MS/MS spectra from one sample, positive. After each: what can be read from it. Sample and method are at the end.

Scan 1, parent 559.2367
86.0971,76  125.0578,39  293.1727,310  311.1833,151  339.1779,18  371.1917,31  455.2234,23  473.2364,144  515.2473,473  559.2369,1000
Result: Neutral losses: CO2 to 515.2473, C3H2O3 to 473.2364. By mass alone: 86.0971 C5H12N+. Energy setting: 27.5.

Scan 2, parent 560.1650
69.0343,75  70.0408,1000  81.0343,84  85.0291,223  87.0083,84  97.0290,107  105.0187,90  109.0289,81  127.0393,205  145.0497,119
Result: By mass alone: 145.0497 C6H9O4+, 127.0393 C6H7O3+, 109.0289 C6H5O2+, 105.0187 C3H5O4+, 97.0290 C5H5O2+, 87.0083 C3H3O3+, 85.0291 C4H5O2+, 81.0343 C5H5O+. Energy setting: 27.5.

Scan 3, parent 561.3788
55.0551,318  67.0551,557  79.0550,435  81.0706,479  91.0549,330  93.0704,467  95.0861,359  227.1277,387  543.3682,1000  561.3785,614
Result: C33H53O7+; most likely C33H52O7 as [M+H]+. No structure assigned. Energy setting: 27.5.
Assigned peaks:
- 561.3785 = C33H53O7+ precursor
- 543.3682 = C33H51O6+
- 227.1277 = C12H19O4+
- 95.0861 = C7H11+
- 93.0704 = C7H9+
- 91.0549 = C7H7+
- 81.0706 = C6H9+
- 79.0550 = C6H7+
- 67.0551 = C5H7+
- 55.0551 = C4H7+

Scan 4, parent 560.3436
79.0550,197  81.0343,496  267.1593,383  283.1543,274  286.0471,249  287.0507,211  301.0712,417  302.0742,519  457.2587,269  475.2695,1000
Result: C28H50NO10+; most likely C28H46O10 as [M+NH4]+. No structure assigned. Energy setting: 27.5.
Assigned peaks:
- 475.2695 = C27H39O7+
- 457.2587 = C27H37O6+
- 301.0712 = C16H13O6+
- 283.1543 = C15H23O5+
- 267.1593 = C15H23O4+
- 81.0343 = C5H5O+
- 79.0550 = C6H7+

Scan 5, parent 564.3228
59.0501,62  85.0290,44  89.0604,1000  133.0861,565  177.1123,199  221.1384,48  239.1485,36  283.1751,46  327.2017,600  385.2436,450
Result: Ion formula probably C27H50NO9S+. This spectrum alone may not be enough to confirm it. Energy setting: 27.5.
Assigned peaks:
- 385.2436 = C17H37O9+
- 327.2017 = C14H31O8+
- 283.1751 = C12H27O7+
- 221.1384 = C10H21O5+
- 177.1123 = C8H17O4+
- 133.0861 = C6H13O3+
- 89.0604 = C4H9O2+
- 85.0290 = C4H5O2+
- 59.0501 = C3H7O+

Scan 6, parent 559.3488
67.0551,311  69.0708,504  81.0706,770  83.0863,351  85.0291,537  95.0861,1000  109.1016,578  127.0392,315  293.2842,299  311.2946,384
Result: By mass alone: 127.0392 C6H7O3+, 109.1016 C8H13+, 95.0861 C7H11+, 85.0291 C4H5O2+, 83.0863 C6H11+, 81.0706 C6H9+. Candidate ion formulas, none certain: C29H51O10+ (85% of fragment height). Energy setting: 27.5.

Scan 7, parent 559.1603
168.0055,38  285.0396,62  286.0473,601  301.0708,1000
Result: Candidate ion formulas, none certain: C31H27O10+ (100% of fragment height). If right, neutral C31H26O10, [M+H]+. Assuming C31H27O10+: main product ions: 301.0708 C16H13O6+, 285.0396 C15H9O6+. Energy setting: 27.5.

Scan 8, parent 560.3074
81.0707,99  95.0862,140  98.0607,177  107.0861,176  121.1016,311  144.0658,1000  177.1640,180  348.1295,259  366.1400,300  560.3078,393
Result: Ion formula probably C27H46NO11+. Energy setting: 27.5.
Assigned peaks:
- 560.3078 = C27H46NO11+ precursor
- 366.1400 = C14H24NO10+
- 348.1295 = C14H22NO9+
- 177.1640 = C13H21+
- 144.0658 = C6H10NO3+
- 121.1016 = C9H13+
- 107.0861 = C8H11+
- 98.0607 = C5H8NO+
- 95.0862 = C7H11+
- 81.0707 = C6H9+
